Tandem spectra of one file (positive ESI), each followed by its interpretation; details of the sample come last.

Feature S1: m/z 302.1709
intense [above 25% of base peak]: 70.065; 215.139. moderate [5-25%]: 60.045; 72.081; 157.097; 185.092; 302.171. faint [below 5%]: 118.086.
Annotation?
Likely Ser-Pro-Val, CC(C)C(NC(=O)C1CCCN1C(=O)C(N)CO)C(=O)O or a close isomer (C13H23N3O5, [M+H]+). Estimated probability 0.73. It comes off at 1.4 min.
Chance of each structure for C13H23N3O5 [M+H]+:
Ser-Pro-Val, CC(C)C(NC(=O)C1CCCN1C(=O)C(N)CO)C(=O)O (0.73)
none of these (0.27)
Peak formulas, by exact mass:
302.171: C13H24N3O5+ precursor
215.139: C10H19N2O3+
185.092: C8H13N2O3+
157.097: C7H13N2O2+
72.081: C4H10N+
70.065: C4H8N+
60.045: C2H6NO+

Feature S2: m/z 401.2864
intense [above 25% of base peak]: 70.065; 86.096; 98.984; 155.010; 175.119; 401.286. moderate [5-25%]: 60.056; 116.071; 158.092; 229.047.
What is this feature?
Tentatively Ile-Arg-Leu, CCC(C)C(N)C(=O)NC(CCCN=C(N)N)C(=O)NC(CC(C)C)C(=O)O or a related isomer (C18H36N6O4, [M+H]+). Likely class: Polypeptides. Estimated probability 0.52. It comes off at 1.4 min.
Peak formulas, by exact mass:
401.286: C18H37N6O4+ precursor
175.119: C6H15N4O2+
158.092: C6H12N3O2+
116.071: C5H10NO2+
86.096: C5H12N+
70.065: C4H8N+

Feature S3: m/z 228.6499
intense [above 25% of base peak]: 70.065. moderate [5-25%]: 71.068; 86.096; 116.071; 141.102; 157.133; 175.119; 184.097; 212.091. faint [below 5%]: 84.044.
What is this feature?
No confident match or formula. It comes off at 1.5 min.

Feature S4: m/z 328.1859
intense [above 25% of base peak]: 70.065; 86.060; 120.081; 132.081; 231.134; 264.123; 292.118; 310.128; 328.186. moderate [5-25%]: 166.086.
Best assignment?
Likely formula C15H25N3O5 ([M+H]+, ion C15H26N3O5+). Estimated probability 0.94. It comes off at 1.5 min.
Chance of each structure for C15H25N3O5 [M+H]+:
CC(C)C(NC(=O)C1CC(O)CN1C(=O)C1CCCN1)C(=O)O (in silico) (0.15)
none of these (0.85)
Peak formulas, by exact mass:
328.186: C15H26N3O5+ precursor
264.123: C14H18NO4+
231.134: C10H19N2O4+
166.086: C9H12NO2+
132.081: C9H10N+
120.081: C8H10N+
86.060: C4H8NO+
70.065: C4H8N+

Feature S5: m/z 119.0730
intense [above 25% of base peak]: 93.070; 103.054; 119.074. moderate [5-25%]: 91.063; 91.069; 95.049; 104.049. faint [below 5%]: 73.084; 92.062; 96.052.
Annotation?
Fragments with one fitting formula: 104.049 C7H6N+, 103.054 C8H7+. It comes off at 1.6 min.

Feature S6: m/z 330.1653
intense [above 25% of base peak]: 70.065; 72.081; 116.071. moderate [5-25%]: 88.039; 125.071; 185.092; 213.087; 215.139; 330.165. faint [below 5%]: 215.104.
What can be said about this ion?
Tentatively Asp-Pro-Val, CC(C)C(NC(=O)C1CCCN1C(=O)C(N)CC(=O)O)C(=O)O or a related isomer (C14H23N3O6, [M+H]+). Likely class: Carboxylic acids and derivatives. Estimated probability 0.66. It comes off at 1.6 min.
Chance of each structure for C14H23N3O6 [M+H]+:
Asp-Pro-Val, CC(C)C(NC(=O)C1CCCN1C(=O)C(N)CC(=O)O)C(=O)O (0.66)
none of these (0.34)
Peak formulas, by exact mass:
330.165: C14H24N3O6+ precursor
215.139: C10H19N2O3+
213.087: C9H13N2O4+
185.092: C8H13N2O3+
125.071: C6H9N2O+
116.071: C5H10NO2+
88.039: C3H6NO2+
72.081: C4H10N+
70.065: C4H8N+

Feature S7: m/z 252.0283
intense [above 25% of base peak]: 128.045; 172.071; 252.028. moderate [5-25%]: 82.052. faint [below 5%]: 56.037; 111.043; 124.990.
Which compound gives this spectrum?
Likely 2-(2-methyl-5-nitroimidazol-1-yl)ethyl hydrogen sulfate, Cc1ncc([N+](=O)[O-])n1CCOS(=O)(=O)O (C6H9N3O6S, [M+H]+). Likely class: Azoles. Estimated probability 0.78. It comes off at 1.7 min.
Chance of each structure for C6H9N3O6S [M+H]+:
2-(2-methyl-5-nitroimidazol-1-yl)ethyl hydrogen sulfate, Cc1ncc([N+](=O)[O-])n1CCOS(=O)(=O)O (0.78)
none of these (0.22)
Peak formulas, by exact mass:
252.028: C6H10N3O6S+ precursor
172.071: C6H10N3O3+ (piece *OCCn1c([N+](=O)[O-])cnc1C)
128.045: C4H6N3O2+ (piece *n1c([N+](=O)[O-])cnc1C)
124.990: C2H5O4S+

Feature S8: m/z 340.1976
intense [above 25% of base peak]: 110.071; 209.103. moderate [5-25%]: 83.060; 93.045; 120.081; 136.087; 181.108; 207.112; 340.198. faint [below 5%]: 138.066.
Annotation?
Tentatively CC(C)CC(N)C(=O)NC(Cc1cnc[nH]1)C(=O)NC(C)C(=O)O or a related isomer (C15H25N5O4, [M+H]+). Likely class: Polypeptides. Estimated probability 0.51. It comes off at 1.8 min.
Peak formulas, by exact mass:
340.198: C15H26N5O4+ precursor
209.103: C9H13N4O2+
207.112: C11H15N2O2+
181.108: C8H13N4O+
136.087: C7H10N3+
120.081: C8H10N+
110.071: C5H8N3+
93.045: C5H5N2+
83.060: C4H7N2+

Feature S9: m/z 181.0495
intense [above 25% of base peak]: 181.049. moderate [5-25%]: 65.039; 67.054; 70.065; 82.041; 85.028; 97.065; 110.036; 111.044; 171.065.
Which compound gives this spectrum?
Fragments with one fitting formula: 111.044 C6H7O2+, 85.028 C4H5O2+, 67.054 C5H7+, 65.039 C5H5+. It comes off at 2.1 min.

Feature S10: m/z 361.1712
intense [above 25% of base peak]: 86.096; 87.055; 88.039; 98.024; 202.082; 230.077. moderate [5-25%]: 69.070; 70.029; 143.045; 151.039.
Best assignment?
Likely formula C14H24N4O7 ([M+H]+, ion C14H25N4O7+). Estimated probability 1.00. It comes off at 2.1 min.
Chance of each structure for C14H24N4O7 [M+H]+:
Asn-Asp-Ile, CCC(C)C(NC(=O)C(CC(=O)O)NC(=O)C(N)CC(N)=O)C(=O)O (0.30)
Asn-Asp-Leu, CC(C)CC(NC(=O)C(CC(=O)O)NC(=O)C(N)CC(N)=O)C(=O)O (0.03)
none of these (0.67)
Peak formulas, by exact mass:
230.077: C8H12N3O5+
202.082: C7H12N3O4+
151.039: C8H7O3+
143.045: C5H7N2O3+
98.024: C4H4NO2+
88.039: C3H6NO2+
87.055: C3H7N2O+
86.096: C5H12N+
70.029: C3H4NO+
69.070: C5H9+

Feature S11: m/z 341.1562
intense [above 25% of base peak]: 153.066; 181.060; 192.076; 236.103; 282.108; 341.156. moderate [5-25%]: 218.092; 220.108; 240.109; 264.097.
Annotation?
Unassigned. It comes off at 2.2 min.

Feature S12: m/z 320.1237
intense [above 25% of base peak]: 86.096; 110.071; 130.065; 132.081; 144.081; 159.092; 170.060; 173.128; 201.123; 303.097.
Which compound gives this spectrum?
Likely Tryptophyl-Aspartate, NC(Cc1c[nH]c2ccccc12)C(=O)NC(CC(=O)O)C(=O)O or a close isomer (C15H17N3O5, [M+H]+). Likely class: Carboxylic acids and derivatives. Estimated probability 0.73. It comes off at 2.2 min.
Chance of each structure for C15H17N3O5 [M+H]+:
Tryptophyl-Aspartate, NC(Cc1c[nH]c2ccccc12)C(=O)NC(CC(=O)O)C(=O)O (0.73)
none of these (0.27)
Peak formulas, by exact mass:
303.097: C15H15N2O5+
170.060: C11H8NO+
159.092: C10H11N2+
144.081: C10H10N+
132.081: C9H10N+
130.065: C9H8N+
110.071: C5H8N3+
86.096: C5H12N+

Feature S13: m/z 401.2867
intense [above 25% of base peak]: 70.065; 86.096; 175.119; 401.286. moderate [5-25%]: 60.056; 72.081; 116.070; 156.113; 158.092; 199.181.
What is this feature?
Tentatively Ile-Arg-Leu, CCC(C)C(N)C(=O)NC(CCCN=C(N)N)C(=O)NC(CC(C)C)C(=O)O or a related isomer (C18H36N6O4, [M+H]+). Likely class: Polypeptides. Estimated probability 0.52. It comes off at 2.2 min.
Peak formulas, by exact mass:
401.286: C18H37N6O4+ precursor
199.181: C11H23N2O+
175.119: C6H15N4O2+
158.092: C6H12N3O2+
156.113: C7H14N3O+
116.070: C5H10NO2+
86.096: C5H12N+
72.081: C4H10N+
70.065: C4H8N+

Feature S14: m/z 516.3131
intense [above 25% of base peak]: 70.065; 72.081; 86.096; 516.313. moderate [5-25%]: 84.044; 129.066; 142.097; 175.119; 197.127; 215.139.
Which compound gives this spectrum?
Likely formula C22H41N7O7 ([M+H]+, ion C22H42N7O7+). A better scan would help confirm this. Estimated probability 0.89. It comes off at 2.4 min.
Peak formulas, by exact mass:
516.313: C22H42N7O7+ precursor
215.139: C10H19N2O3+
197.127: C10H17N2O2+
175.119: C6H15N4O2+
142.097: C6H12N3O+
129.066: C5H9N2O2+
86.096: C5H12N+
84.044: C4H6NO+
72.081: C4H10N+
70.065: C4H8N+

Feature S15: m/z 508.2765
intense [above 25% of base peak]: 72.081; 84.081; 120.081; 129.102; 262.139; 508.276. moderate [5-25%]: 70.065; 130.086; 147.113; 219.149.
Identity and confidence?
Fragments with one fitting formula: 147.113 C6H15N2O2+, 130.086 C6H12NO2+, 129.102 C6H13N2O+, 120.081 C8H10N+, 84.081 C5H10N+, 72.081 C4H10N+, 70.065 C4H8N+. Often a marker: 120.081 (phenylalanine immonium), 84.081 (lysine or pipecolate immonium); isomers are possible. Candidate ion formulas, none certain: C24H38N5O7+ (score 0.13, explains 91%). It comes off at 2.5 min.

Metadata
Organism: Mus musculus
MS platform: Q Exactive
Study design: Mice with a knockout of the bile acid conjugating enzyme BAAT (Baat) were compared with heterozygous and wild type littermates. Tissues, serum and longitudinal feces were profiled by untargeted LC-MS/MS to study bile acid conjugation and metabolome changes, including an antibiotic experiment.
Extract: 70% methanol
Material: cecum
Title: BAAT knockout mouse metabolome
Keywords: Mouse, bile acid, BAAT
